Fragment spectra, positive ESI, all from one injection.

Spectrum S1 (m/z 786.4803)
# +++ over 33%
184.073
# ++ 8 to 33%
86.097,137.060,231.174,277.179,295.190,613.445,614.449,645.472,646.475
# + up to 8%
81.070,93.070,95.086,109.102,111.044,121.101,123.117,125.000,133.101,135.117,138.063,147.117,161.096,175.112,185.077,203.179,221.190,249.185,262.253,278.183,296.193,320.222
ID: By mass alone: 111.044 C6H7O2+, 86.097 C5H12N+, 81.070 C6H9+. Retention time: 346 s.

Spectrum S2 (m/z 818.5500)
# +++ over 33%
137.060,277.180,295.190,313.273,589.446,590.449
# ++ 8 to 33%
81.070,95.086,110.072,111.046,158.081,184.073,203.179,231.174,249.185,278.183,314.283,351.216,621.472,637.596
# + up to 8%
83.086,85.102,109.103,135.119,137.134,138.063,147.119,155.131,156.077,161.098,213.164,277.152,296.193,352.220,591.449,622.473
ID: By mass alone: 158.081 C7H12NO3+, 156.077 C6H10N3O2+, 110.072 C5H8N3+, 95.086 C7H11+, 83.086 C6H11+, 81.070 C6H9+. Retention time: 359 s.

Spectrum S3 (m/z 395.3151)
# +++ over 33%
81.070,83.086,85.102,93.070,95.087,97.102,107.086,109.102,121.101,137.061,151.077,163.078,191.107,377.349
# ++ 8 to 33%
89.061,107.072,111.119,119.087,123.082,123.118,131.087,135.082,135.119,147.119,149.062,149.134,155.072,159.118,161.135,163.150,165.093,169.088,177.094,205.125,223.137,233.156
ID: Ion formula C24H43O4+; adduct and structure open. Retention time: 353 s.

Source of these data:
Sample origin: Zea mays
Mass spectrometer: Q-Exactive
Study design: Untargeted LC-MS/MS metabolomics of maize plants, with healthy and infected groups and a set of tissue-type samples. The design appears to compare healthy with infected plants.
Health: infected
Method: Q-Exactive LC-MS/MS
Data set: 3D-Maize I
